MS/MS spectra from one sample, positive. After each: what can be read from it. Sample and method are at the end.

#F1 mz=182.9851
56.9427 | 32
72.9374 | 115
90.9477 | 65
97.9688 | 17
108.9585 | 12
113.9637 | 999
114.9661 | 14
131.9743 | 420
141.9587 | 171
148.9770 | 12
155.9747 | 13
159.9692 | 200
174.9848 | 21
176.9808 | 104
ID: Reads as inorganic or metal-containing ion. Retention time: 6 s.

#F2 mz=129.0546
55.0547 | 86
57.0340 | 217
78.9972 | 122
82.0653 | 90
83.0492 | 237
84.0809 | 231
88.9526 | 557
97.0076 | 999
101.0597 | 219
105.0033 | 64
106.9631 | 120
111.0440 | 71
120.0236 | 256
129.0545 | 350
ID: Neutral losses: CO to 101.0597, CH2O2 to 83.0492. Fragments with one fitting formula: 111.0440 C6H7O2+, 101.0597 C5H9O2+, 83.0492 C5H7O+, 57.0340 C3H5O+, 55.0547 C4H7+. Formula: undetermined. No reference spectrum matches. Retention time: 7 s.

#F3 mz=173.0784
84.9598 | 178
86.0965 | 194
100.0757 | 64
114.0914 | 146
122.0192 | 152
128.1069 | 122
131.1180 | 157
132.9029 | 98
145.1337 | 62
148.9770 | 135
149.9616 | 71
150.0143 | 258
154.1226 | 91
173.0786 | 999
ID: Fragments with one fitting formula: 100.0757 C5H10NO+. Formula: undetermined. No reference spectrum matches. Retention time: 7 s.

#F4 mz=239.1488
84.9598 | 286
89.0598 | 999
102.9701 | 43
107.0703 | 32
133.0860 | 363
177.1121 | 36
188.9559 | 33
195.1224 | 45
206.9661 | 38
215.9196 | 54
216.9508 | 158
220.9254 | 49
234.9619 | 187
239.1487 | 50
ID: [M+H]+ of C10H22O6, probably pentaethylene glycol, OCCOCCOCCOCCOCCO. Class: Organooxygen compounds. Retention time: 8 s.
Ranked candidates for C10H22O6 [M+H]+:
- pentaethylene glycol, OCCOCCOCCOCCOCCO 87%
- other 13%
Annotated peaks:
- 239.1487: C10H23O6+ precursor
- 195.1224: C8H19O5+ (loss of C2H4O)
- 89.0598: C4H9O2+

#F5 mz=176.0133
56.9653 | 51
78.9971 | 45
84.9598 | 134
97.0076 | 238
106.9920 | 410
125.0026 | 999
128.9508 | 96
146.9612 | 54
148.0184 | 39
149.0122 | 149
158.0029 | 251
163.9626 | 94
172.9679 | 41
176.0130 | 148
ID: Probably not a sample metabolite as such: calcium adduct ion, CaC6H6N3O+. Retention time: 8 s.

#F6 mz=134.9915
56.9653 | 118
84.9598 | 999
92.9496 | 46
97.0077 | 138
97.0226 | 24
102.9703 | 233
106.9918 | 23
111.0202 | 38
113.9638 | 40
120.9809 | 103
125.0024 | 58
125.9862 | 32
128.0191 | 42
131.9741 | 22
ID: Reads as inorganic or metal-containing ion. A better scan would help confirm this. Retention time: 8 s.

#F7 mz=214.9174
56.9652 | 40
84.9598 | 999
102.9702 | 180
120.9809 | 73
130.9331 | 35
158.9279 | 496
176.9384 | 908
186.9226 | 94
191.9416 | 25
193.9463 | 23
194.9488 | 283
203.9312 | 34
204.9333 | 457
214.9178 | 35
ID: Reads as inorganic or metal-containing ion. Retention time: 8 s.

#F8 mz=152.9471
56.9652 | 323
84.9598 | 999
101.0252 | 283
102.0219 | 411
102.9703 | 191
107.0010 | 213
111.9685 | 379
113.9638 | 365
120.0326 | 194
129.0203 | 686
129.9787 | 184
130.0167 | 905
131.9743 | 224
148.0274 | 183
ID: Formula: undetermined. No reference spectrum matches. Retention time: 9 s.

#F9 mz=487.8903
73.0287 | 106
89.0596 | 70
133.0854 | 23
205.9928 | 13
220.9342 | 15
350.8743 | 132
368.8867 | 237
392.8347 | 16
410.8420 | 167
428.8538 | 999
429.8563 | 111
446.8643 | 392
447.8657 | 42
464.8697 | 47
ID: Reads as inorganic or metal-containing ion. Retention time: 9 s.

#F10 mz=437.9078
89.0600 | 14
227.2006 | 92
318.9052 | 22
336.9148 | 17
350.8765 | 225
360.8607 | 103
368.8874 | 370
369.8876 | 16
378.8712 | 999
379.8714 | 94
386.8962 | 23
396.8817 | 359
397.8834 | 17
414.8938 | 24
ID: Reads as inorganic or metal-containing ion. Retention time: 9 s.

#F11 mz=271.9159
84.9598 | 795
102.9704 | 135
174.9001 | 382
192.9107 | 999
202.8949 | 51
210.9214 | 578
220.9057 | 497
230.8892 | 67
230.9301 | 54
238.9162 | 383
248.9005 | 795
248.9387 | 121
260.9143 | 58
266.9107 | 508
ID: Reads as inorganic or metal-containing ion. Retention time: 9 s.

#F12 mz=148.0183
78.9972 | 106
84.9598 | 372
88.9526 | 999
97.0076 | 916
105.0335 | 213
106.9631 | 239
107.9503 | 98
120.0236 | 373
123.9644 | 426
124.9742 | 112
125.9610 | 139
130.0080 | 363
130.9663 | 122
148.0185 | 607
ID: Neutral losses: H2O to 130.0080, CO to 120.0236. Formula: undetermined. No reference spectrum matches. Retention time: 10 s.

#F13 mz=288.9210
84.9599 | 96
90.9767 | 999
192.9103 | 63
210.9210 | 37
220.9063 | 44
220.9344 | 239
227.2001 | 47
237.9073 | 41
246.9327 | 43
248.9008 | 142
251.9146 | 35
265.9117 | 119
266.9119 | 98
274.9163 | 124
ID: Reads as inorganic or metal-containing ion. Retention time: 10 s.

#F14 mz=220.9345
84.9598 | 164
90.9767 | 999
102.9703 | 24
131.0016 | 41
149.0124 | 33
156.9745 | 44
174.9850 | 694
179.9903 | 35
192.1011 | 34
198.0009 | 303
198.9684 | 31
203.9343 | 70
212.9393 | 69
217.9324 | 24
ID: Reads as inorganic or metal-containing ion. Retention time: 10 s.

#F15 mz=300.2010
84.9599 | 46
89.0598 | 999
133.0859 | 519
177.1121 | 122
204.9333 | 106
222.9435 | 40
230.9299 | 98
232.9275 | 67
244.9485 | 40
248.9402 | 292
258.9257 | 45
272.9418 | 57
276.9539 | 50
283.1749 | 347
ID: [M+NH4]+ of C12H26O7, probably Hexaethylene glycol, OCCOCCOCCOCCOCCOCCO. Retention time: 11 s.
Ranked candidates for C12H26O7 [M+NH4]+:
- Hexaethylene glycol, OCCOCCOCCOCCOCCOCCO 83%
- other 17%
Annotated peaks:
- 283.1749: C12H27O7+ (loss of NH3)
- 89.0598: C4H9O2+

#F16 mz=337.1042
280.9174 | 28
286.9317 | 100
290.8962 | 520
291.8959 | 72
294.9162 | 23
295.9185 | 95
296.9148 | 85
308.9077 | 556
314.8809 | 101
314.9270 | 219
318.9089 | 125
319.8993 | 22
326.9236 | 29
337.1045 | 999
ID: Ion formula C18H18NaO5+; adduct and structure open. This ion alone may not settle the call. Some main peaks are unassigned, so the spectrum may be mixed. Retention time: 11 s.

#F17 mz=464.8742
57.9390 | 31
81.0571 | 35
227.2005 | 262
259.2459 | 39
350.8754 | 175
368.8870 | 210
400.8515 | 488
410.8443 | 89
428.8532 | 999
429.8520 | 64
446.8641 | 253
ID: Reads as inorganic or metal-containing ion. Retention time: 11 s.

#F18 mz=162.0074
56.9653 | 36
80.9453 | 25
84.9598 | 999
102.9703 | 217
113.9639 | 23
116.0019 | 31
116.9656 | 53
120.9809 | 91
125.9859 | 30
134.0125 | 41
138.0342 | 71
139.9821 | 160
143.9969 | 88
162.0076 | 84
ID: Reads as metal adduct ion. Retention time: 12 s.

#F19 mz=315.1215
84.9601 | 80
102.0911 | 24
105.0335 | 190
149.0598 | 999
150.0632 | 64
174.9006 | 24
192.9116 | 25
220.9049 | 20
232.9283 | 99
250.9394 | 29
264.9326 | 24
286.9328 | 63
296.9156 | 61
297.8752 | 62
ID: Candidate ion formulas, none certain: C18H19O5+ (score 0.11, explains 33%). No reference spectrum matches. Retention time: 12 s.

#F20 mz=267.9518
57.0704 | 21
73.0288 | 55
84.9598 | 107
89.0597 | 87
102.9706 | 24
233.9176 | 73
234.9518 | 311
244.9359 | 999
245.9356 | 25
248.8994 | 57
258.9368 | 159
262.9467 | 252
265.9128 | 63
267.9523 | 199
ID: Reads as inorganic or metal-containing ion. Retention time: 12 s.

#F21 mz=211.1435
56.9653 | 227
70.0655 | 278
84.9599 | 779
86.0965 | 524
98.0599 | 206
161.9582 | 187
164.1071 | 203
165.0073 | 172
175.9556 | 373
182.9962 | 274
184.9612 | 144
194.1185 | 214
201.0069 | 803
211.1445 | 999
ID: Ion formula C11H19N2O2+; adduct and structure open. Some main peaks are unassigned, so the spectrum may be mixed. Retention time: 12 s.

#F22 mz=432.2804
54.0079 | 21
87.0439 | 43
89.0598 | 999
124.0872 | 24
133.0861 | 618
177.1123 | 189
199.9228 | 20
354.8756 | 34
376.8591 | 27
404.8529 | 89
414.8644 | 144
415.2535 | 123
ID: [M+NH4]+ of C18H38O10, probably Nonaethylene glycol, OCCOCCOCCOCCOCCOCCOCCOCCOCCO. Class: Organooxygen compounds. Retention time: 13 s.
Ranked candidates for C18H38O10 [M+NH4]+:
- Nonaethylene glycol, OCCOCCOCCOCCOCCOCCOCCOCCOCCO 86%
- other 14%
Annotated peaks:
- 415.2535: C18H39O10+ (loss of NH3)
- 177.1123: C8H17O4+
- 89.0598: C4H9O2+
- 87.0439: C4H7O2+

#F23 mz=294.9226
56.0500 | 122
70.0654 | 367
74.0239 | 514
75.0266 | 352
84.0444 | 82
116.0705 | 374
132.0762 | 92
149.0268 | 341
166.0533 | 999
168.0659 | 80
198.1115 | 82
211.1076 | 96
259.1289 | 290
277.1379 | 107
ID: Reads as inorganic or metal-containing ion. A better scan would help confirm this. Retention time: 15 s.

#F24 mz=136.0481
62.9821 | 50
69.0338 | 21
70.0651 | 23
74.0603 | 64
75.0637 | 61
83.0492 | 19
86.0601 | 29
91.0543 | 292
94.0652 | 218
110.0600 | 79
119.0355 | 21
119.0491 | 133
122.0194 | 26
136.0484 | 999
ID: Ion formula C4H7N3NaO+; adduct and structure open. This ion alone may not settle the call. Retention time: 17 s.

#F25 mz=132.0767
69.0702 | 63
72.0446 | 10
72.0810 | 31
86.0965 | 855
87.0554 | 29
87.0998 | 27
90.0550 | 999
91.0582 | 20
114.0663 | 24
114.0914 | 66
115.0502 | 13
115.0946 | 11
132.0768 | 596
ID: [M+H]+ of C4H9N3O2, probably Creatine, CN(CC(=O)O)C(=N)N. Class: Carboxylic acids and derivatives. Retention time: 17 s.
Ranked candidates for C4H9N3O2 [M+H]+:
- Creatine, CN(CC(=O)O)C(=N)N 87%
- other 13%
Annotated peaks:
- 132.0768: C4H10N3O2+ precursor
- 90.0550: C3H8NO2+ (loss of CH2N2)

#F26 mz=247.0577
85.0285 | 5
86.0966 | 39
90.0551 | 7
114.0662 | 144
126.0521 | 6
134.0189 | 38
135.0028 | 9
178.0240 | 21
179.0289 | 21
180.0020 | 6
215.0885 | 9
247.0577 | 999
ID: Fragments with one fitting formula: 114.0662 C4H8N3O+, 86.0966 C5H12N+. Commonly read as 86.0966 (leucine or isoleucine immonium), though other structures fit. Formula: undetermined. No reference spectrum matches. Retention time: 17 s.

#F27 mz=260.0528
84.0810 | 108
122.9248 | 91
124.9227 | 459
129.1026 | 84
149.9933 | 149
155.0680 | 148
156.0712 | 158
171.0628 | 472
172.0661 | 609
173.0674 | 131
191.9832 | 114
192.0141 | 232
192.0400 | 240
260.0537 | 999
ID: Ion formula probably C8H15KNO6+. This ion alone may not settle the call. Retention time: 17 s.

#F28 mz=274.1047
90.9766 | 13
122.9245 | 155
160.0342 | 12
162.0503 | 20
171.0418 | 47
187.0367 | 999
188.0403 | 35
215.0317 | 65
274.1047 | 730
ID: Ion formula probably C13H17NNaO4+. Retention time: 18 s.
Annotated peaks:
- 274.1047: C13H17NNaO4+ precursor
- 215.0317: C10H8NaO4+ (loss of C3H9N)
- 187.0367: C9H8NaO3+ (loss of C4H9NO)
- 171.0418: C9H8NaO2+

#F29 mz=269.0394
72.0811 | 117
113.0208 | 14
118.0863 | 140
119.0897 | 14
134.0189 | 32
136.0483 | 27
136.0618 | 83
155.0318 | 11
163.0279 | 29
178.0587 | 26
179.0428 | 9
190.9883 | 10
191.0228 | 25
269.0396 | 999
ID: Formula: undetermined. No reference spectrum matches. Retention time: 18 s.

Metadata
Species: Homo sapiens
MS platform: Q Exactive
Study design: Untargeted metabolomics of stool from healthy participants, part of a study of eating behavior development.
This injection: material: stool; clinical group: healthy; extract: ethanol-water (9:1); method: C18 RP-UHPLC, Q Exactive, positive mode
Dataset: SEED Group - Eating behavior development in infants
Keywords: Metabolomics
Repository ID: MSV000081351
